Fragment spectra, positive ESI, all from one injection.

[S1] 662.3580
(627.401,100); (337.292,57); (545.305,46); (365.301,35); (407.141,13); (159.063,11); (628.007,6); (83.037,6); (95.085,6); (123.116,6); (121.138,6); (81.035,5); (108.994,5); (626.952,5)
No confident formula. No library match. RT = 1733 s

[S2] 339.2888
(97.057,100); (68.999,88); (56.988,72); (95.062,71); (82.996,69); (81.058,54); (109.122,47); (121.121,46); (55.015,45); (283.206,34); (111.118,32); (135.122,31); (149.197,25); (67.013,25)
Best ion formula, uncertain: C21H39O3+. A better scan would help confirm this. Much of the strong signal is not assigned to this ion. RT = 1713 s

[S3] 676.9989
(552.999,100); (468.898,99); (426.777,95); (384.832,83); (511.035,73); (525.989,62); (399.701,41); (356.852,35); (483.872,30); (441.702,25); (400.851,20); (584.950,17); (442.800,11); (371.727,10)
Reads as inorganic or metal-containing ion. Estimated probability 0.65. RT = 1713 s

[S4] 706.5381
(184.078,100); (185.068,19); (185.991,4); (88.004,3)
Composition C38H77NO8P+; not identified further. Much of the strong signal is not assigned to this ion. RT = 1728 s

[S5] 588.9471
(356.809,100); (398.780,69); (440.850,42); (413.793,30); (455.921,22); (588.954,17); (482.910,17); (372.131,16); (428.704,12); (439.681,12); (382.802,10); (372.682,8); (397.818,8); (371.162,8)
Reads as inorganic or metal-containing ion. Estimated probability 0.65. RT = 1731 s

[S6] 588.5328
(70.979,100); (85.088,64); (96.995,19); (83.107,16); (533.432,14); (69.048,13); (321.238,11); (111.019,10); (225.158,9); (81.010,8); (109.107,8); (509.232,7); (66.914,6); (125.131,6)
Composition C36H71NNaO3+; not identified further. This ion alone may not settle the call. Much of the strong signal is not assigned to this ion. RT = 1732 s

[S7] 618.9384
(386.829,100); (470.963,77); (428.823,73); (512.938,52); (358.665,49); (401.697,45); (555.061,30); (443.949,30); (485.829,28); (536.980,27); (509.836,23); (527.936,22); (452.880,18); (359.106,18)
Reads as inorganic or metal-containing ion. Estimated probability 0.65. RT = 1725 s

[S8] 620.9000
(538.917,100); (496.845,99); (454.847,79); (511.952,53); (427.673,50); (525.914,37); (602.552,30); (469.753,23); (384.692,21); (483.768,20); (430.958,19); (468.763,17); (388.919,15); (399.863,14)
Reads as inorganic or metal-containing ion. Estimated probability 0.65. RT = 1715 s

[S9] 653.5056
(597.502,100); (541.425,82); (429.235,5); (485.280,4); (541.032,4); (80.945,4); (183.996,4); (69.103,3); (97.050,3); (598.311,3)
Ranked ion formulas (unconfirmed): C44H65N2O2+ 0.12. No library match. RT = 1722 s

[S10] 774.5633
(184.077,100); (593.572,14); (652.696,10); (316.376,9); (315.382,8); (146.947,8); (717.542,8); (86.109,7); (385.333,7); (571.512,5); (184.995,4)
Peaks explained: 717.542 C40H78O8P+, 146.947 C3O5P+. Best ion formula, uncertain: C42H81NO9P+. RT = 1732 s

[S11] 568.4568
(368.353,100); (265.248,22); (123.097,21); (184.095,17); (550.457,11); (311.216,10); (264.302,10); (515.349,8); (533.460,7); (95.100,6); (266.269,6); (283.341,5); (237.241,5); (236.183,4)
Best ion formula, uncertain: C33H62NO6+. RT = 1727 s

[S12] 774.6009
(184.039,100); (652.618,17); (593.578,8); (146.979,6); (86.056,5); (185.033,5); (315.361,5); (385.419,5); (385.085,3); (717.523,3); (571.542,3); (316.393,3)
Best ion formula, uncertain: C43H85NO8P+. Estimated probability 0.51. RT = 1715 s

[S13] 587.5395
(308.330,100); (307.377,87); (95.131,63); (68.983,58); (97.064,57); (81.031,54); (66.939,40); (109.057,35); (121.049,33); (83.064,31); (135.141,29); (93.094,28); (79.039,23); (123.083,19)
Composition C39H71O3+; not identified further. A better scan would help confirm this. Much of the strong signal is not assigned to this ion. RT = 1713 s

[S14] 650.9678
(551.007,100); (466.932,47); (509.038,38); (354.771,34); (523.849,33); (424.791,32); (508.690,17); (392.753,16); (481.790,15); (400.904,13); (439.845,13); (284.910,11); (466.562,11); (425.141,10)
Reads as inorganic or metal-containing ion. Estimated probability 0.65. RT = 1727 s

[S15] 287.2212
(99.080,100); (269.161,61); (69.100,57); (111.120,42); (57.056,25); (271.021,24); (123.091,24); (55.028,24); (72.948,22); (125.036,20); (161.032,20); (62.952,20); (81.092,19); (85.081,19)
No confident formula. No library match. RT = 1715 s

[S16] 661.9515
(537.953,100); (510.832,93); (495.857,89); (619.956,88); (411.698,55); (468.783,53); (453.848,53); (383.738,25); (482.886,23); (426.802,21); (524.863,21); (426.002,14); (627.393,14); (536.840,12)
Reads as inorganic or metal-containing ion. Estimated probability 0.65. RT = 1729 s

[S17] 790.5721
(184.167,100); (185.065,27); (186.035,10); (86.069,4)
Best ion formula, uncertain: C46H81NO7P+. A better scan would help confirm this. Much of the strong signal is not assigned to this ion. RT = 1727 s

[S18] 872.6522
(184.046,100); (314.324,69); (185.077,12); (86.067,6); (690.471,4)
Best ion formula, uncertain: C50H92NNaO7P+. This ion alone may not settle the call. RT = 1719 s

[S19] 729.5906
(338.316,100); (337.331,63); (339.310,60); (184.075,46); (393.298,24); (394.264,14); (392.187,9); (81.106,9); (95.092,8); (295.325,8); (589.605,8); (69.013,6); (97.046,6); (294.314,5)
Peaks explained: 294.314 C20H40N+, 184.075 C12H10NO+. Likely the lipid SM 36:2;O2 (C41H81N2O6P, [M+H]+). Estimated probability 0.74. RT = 1713 s

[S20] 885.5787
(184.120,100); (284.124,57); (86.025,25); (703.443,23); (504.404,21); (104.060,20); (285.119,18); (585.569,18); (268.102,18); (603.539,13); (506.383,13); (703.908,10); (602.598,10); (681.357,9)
Best ion formula, uncertain: C50H87KO8P+. This ion alone may not settle the call. RT = 1726 s

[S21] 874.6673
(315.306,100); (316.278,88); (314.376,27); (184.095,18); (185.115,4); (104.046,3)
Best ion formula, uncertain: C52H93NO7P+. A better scan would help confirm this. RT = 1718 s

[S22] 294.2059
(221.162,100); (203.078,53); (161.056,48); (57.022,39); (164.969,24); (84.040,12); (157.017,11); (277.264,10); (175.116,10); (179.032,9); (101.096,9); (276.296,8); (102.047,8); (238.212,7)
Best ion formula, uncertain: C17H28NO3+. A better scan would help confirm this. Much of the strong signal is not assigned to this ion. RT = 1714 s

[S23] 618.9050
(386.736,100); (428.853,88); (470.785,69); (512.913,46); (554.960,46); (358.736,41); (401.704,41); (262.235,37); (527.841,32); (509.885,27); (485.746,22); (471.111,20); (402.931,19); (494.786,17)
Reads as inorganic or metal-containing ion. Estimated probability 0.65. RT = 1727 s

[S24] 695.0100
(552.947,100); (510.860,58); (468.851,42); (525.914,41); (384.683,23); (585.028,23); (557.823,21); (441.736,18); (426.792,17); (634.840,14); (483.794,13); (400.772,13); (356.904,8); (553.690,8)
Reads as inorganic or metal-containing ion. Estimated probability 0.65. RT = 1720 s

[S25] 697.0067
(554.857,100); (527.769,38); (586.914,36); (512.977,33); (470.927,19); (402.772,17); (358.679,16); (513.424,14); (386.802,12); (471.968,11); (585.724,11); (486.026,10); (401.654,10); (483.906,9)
Reads as inorganic or metal-containing ion. Estimated probability 0.65. RT = 1726 s

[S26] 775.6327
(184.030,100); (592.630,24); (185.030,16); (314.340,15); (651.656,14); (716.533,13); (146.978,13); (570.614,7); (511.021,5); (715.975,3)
Best ion formula, uncertain: C43H88N2O7P+. Estimated probability 0.53. RT = 1724 s

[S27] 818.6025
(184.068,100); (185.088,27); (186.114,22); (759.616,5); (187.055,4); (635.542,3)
Best ion formula, uncertain: C43H85N3O9P+. Estimated probability 0.52. RT = 1717 s

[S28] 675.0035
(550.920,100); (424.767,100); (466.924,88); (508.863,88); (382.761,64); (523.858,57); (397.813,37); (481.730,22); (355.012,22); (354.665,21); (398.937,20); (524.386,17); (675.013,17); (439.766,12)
Reads as inorganic or metal-containing ion. Estimated probability 0.65. RT = 1713 s

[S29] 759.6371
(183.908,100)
Best ion formula, uncertain: C43H88N2O6P+. This ion alone may not settle the call. Much of the strong signal is not assigned to this ion. RT = 1720 s

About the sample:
Organism: Homo sapiens
Mass spectrometer: Orbitrap Eclipse
Material: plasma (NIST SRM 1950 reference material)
Method: MS/MS in quadrupole linear ion trap
Data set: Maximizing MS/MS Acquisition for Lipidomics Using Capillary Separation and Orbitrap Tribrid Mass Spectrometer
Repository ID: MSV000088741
